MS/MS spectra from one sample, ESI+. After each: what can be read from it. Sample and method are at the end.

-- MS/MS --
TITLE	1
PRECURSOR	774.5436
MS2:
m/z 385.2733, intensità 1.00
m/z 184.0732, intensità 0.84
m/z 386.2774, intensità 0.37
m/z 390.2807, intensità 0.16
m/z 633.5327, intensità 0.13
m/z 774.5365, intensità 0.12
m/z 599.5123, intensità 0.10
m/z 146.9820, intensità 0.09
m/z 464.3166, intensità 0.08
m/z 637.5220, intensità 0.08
Probably PE O-38:5, C43H78NO7P, as [M+Na]+. This ion alone may not settle the call. It comes off at 522 s.

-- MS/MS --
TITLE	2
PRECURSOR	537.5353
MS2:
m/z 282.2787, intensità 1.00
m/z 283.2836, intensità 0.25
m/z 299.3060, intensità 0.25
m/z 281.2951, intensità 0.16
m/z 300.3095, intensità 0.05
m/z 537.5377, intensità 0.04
[M+H]+ of C34H68N2O2; a weak lead is N-[2-(hexadecanoylamino)ethyl]hexadecanamide, CCCCCCCCCCCCCCCC(=O)NCCNC(=O)CCCCCCCCCCCCCCC or something close to it. Class: Fatty Acyls. It comes off at 718 s.
Possible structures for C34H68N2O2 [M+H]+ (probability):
  N-[2-(hexadecanoylamino)ethyl]hexadecanamide, CCCCCCCCCCCCCCCC(=O)NCCNC(=O)CCCCCCCCCCCCCCC, p=0.68
  something else, p=0.32

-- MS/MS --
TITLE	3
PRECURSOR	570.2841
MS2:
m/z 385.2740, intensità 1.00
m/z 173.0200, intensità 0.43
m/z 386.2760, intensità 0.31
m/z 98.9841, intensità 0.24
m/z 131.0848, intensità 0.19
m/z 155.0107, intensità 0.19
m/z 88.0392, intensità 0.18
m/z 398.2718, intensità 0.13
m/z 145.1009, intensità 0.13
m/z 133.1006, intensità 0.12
Probably LPS 22:6, C28H44NO9P, as [M+H]+. It comes off at 401 s.

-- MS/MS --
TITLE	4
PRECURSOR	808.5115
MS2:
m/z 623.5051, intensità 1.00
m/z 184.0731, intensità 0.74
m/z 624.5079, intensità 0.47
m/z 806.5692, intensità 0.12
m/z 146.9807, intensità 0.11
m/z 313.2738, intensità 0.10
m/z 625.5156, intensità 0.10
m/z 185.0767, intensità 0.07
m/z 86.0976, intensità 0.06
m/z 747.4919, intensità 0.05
The ion is C44H75NO10P+. It comes off at 521 s.

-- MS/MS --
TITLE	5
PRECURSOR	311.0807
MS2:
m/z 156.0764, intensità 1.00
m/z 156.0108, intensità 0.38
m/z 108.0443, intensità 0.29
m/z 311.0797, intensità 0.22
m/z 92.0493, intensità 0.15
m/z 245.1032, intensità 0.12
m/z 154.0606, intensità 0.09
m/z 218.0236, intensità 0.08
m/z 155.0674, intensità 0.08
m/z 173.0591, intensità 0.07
[M+H]+ of C12H14N4O4S, probably Sulfadimethoxine, COc1cc(NS(=O)(=O)c2ccc(N)cc2)nc(OC)n1. Class: Benzene and substituted derivatives. It comes off at 261 s.
Possible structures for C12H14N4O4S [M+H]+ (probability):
  Sulfadimethoxine, COc1cc(NS(=O)(=O)c2ccc(N)cc2)nc(OC)n1, p=0.79
  sulphamoprine, COc1cc(OC)nc(NS(=O)(=O)c2ccc(N)cc2)n1, p=0.09
  Sulfadoxine, COc1ncnc(NS(=O)(=O)c2ccc(N)cc2)c1OC, p=0.05
  something else, p=0.07

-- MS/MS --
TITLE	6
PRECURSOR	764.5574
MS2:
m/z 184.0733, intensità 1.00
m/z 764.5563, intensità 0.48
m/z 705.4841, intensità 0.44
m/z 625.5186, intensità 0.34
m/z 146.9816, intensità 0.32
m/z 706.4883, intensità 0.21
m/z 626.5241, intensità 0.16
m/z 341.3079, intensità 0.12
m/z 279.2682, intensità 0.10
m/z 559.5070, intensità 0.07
Precursor loses C3H9N to 705.4841. Ion formula probably C42H80NNaO7P+. It comes off at 575 s.

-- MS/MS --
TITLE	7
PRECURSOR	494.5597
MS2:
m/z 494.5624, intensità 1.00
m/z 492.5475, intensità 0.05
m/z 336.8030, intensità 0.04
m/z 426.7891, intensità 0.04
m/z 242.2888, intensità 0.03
Likely inorganic or metal-containing ion. It comes off at 639 s.

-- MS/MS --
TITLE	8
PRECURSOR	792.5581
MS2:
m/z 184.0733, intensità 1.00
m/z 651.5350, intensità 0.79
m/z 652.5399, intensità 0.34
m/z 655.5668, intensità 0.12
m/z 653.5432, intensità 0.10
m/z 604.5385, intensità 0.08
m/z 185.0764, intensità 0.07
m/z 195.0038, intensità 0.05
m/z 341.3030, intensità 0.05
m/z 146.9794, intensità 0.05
Precursor loses C2H8NO4P to 651.5350. The ion is C45H79NO8P+. Class: Glycerophospholipids. A better scan would help confirm this. It comes off at 636 s.

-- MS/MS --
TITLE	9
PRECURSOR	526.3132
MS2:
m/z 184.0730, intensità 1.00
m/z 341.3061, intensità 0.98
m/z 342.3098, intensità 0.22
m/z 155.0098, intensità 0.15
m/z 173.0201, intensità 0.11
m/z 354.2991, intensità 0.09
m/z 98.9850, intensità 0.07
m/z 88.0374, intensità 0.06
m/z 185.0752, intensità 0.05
Tentatively the lipid LPS 18:0 (C24H48NO9P, [M+H]+). It comes off at 450 s.

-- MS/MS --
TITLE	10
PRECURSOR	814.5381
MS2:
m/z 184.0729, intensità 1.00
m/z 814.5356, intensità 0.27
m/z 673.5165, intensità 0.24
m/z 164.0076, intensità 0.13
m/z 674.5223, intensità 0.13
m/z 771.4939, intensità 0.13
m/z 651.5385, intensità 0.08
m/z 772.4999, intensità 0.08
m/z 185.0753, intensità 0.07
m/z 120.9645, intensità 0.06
Precursor loses C2H8NO4P to 673.5165. Ion formula probably C45H78NNaO8P+. Class: Glycerophospholipids. It comes off at 601 s.

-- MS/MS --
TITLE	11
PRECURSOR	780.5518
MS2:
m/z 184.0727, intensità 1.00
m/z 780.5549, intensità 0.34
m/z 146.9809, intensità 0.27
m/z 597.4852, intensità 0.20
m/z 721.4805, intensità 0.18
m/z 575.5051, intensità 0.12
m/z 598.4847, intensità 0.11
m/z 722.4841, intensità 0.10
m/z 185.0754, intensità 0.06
Ion formula probably C42H80NNaO8P+. Class: Glycerophospholipids. It comes off at 504 s.

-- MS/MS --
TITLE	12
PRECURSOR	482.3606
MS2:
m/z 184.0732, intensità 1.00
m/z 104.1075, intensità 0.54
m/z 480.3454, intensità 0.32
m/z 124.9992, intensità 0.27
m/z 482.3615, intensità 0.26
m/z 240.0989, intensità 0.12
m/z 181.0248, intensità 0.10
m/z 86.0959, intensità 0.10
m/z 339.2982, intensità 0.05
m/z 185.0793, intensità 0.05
Probably LPC O-16:0, C24H52NO6P, as [M+H]+. It comes off at 432 s.

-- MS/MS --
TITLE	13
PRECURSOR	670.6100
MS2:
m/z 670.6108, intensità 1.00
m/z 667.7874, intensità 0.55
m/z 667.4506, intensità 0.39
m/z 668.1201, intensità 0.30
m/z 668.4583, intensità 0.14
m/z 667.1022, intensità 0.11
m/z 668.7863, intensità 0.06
The ion is C42H81NNaO3+. This ion alone may not settle the call. Some main peaks are unassigned, so the spectrum may be mixed. It comes off at 705 s.

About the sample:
Source given for the study: food metagenome
Instrument: maXis
This injection: material: xxs trout (tail fins); food type: Trout_raw; setting: food; extract: ethanol; method: C18 RP-UHPLC, positive mode, Bruker maXis Impact
Study: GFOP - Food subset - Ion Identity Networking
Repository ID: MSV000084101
